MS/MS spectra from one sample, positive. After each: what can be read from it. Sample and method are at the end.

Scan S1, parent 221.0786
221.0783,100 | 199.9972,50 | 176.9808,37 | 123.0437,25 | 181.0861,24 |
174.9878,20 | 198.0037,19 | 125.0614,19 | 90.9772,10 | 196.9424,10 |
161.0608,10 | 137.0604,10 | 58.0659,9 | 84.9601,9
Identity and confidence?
Tentative composition C10H14NaO4+. This scan alone may not settle the call. Much of the strong signal is not assigned to this ion. Eluted at 60 s.

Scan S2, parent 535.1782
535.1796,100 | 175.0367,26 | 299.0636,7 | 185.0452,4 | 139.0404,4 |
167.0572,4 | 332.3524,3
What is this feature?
Tentative composition C24H32NaO12+. This scan alone may not settle the call. Eluted at 60 s.
Peak formulas, by exact mass: 535.1796 = C24H32NaO12+ precursor; 185.0452 = C8H9O5+; 175.0367 = C8H8NaO3+

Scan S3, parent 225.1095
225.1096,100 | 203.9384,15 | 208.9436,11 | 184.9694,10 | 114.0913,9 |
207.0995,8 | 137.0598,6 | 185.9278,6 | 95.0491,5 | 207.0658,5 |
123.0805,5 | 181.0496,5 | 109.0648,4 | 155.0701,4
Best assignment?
Tentative composition C10H18NaO4+. This scan alone may not settle the call. Eluted at 61 s.

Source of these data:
Organism or sample type: Homo sapiens
MS platform: Q Exactive
Preparation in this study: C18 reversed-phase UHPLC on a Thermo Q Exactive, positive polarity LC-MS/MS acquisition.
Method: C18 RP-UHPLC, positive mode, Q Exactive
Material: feces
Dataset: ONR HumanStudy
